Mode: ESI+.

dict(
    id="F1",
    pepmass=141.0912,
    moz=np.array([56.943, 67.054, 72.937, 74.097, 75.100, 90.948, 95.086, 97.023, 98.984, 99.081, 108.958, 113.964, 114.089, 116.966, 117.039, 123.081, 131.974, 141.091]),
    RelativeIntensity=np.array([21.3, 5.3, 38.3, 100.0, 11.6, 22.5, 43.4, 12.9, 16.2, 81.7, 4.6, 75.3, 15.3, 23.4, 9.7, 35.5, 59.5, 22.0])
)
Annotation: Ion C8H13O2+, likely [M+H]+ of C8H12O2; structure open. It comes off at 7.2 min.

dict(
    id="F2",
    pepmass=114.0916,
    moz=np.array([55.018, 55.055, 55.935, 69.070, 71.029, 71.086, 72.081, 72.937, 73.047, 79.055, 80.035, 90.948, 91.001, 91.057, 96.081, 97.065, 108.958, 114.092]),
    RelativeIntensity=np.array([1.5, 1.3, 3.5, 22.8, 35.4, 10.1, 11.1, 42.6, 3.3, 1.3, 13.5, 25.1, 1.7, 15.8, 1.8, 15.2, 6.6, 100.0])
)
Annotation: Ion formula C6H12NO+; adduct and structure open. It comes off at 7.2 min.

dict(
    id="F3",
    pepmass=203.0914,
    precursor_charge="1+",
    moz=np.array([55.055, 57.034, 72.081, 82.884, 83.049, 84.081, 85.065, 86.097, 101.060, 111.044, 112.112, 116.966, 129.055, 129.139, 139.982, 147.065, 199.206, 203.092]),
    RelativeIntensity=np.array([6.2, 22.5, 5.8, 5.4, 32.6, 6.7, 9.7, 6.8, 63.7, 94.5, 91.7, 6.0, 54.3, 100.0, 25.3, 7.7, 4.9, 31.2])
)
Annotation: Best ion formula, uncertain: C9H15O5+. This spectrum alone may not be enough to confirm it. Confidence 0.84. It comes off at 7.3 min.
Candidates for C9H16O6 [M+H-H2O]+, with the chance of each: 6-(2,3-dihydroxypropoxy)-6-oxohexanoic acid, O=C(O)CCCCC(=O)OCC(O)CO 0.07 | O=C(O)CCCCC(=O)OCCC(O)O (in silico) 0.03 | none of these 0.90
Fragment ions: m/z 55.055 C4H7+ | m/z 57.034 C3H5O+ | m/z 83.049 C5H7O+ | m/z 85.065 C5H9O+ | m/z 101.060 C5H9O2+ | m/z 111.044 C6H7O2+ loss of C3H8O3 | m/z 129.055 C6H9O3+ loss of C3H6O2 | m/z 147.065 C6H11O4+ loss of C3H4O | m/z 203.092 C9H15O5+ precursor

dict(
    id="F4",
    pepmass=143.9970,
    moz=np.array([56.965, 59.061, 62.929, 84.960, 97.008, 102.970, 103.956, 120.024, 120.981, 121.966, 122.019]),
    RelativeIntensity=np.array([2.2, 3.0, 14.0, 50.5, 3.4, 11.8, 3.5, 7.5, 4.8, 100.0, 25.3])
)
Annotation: Reads as inorganic or metal-containing ion. This scan alone may not settle the call. Confidence 0.78. It comes off at 7.3 min.

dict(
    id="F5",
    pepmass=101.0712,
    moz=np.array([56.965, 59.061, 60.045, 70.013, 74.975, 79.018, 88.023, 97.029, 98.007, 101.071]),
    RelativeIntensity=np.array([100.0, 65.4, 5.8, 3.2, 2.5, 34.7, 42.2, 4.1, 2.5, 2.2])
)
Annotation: Best ion formula, uncertain: C4H9N2O+. Another ion of the same compound would help confirm this. Much of the strong signal is not assigned to this ion. It comes off at 7.3 min.

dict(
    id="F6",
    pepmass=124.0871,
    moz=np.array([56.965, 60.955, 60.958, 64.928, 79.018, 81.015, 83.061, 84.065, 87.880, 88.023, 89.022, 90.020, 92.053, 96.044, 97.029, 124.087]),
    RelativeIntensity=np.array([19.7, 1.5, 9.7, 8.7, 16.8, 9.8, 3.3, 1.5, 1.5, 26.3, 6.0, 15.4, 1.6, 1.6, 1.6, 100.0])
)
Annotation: Best ion formula, uncertain: C6H10N3+. Another ion of the same compound would help confirm this. It comes off at 7.3 min.

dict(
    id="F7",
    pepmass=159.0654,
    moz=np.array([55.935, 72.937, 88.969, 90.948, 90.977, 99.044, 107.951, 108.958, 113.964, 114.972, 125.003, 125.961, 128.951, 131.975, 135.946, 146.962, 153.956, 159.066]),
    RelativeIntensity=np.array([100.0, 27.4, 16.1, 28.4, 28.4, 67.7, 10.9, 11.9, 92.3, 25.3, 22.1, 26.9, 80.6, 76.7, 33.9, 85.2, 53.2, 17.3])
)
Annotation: Best ion formula, uncertain: C7H11O4+. Much of the strong signal is not assigned to this ion. It comes off at 7.3 min.

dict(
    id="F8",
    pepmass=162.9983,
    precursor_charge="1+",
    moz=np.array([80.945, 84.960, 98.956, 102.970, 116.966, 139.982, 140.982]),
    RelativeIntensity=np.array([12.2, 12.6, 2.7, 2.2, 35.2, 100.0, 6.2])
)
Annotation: Reads as inorganic or metal-containing ion. Confidence 0.80. It comes off at 7.3 min.

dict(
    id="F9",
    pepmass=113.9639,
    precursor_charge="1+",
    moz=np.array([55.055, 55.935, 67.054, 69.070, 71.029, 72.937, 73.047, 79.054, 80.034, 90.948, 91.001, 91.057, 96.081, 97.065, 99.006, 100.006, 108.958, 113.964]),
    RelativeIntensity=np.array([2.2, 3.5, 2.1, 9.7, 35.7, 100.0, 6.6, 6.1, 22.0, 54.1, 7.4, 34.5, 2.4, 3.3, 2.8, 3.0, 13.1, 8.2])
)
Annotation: Likely iron adduct ion: FeC2H4NO+. Confidence 0.97. It comes off at 7.3 min.

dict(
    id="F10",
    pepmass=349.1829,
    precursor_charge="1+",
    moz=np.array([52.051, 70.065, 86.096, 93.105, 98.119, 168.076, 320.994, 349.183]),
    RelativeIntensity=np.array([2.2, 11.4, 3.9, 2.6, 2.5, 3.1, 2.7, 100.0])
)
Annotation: Unknown. It comes off at 7.3 min.

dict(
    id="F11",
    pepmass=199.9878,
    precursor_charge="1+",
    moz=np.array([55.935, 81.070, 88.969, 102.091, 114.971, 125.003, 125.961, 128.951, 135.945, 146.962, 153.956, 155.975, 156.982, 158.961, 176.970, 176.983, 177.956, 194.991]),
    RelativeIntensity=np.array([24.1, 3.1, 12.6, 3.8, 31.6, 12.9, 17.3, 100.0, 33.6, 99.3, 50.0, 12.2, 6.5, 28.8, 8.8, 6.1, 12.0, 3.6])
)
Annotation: Reads as inorganic or metal-containing ion. Confidence 0.80. It comes off at 7.3 min.

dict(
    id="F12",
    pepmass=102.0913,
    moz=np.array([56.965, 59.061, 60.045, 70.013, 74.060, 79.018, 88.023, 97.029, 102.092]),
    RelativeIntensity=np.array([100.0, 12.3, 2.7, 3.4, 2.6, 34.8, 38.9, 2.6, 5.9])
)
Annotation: Best ion formula, uncertain: C5H12NO+. May be an in-source fragment. Much of the strong signal is not assigned to this ion. It comes off at 7.4 min.

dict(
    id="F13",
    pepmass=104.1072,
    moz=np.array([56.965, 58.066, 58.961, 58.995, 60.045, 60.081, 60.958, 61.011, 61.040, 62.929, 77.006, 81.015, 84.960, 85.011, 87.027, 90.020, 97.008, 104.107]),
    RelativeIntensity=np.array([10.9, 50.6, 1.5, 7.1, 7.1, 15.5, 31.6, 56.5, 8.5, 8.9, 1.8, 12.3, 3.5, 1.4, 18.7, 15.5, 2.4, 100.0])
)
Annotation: Ion C5H14NO+, likely [M]+ of C5H14NO; structure open. It comes off at 7.4 min.

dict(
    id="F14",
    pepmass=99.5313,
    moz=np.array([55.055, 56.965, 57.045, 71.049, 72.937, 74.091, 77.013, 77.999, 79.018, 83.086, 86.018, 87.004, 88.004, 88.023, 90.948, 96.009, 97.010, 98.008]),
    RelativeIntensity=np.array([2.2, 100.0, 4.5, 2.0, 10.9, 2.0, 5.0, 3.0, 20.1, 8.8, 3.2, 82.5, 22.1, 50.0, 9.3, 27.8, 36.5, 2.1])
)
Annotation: Not annotated. It comes off at 7.4 min.

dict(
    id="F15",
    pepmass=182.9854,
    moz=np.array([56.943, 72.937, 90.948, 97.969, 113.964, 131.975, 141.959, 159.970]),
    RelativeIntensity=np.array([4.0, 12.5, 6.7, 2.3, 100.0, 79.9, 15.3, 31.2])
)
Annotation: Reads as inorganic or metal-containing ion. Confidence 0.80. It comes off at 7.4 min.

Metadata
Run type: pooled QC
Method: positive mode, data-dependent MS2, Q Exactive
Title: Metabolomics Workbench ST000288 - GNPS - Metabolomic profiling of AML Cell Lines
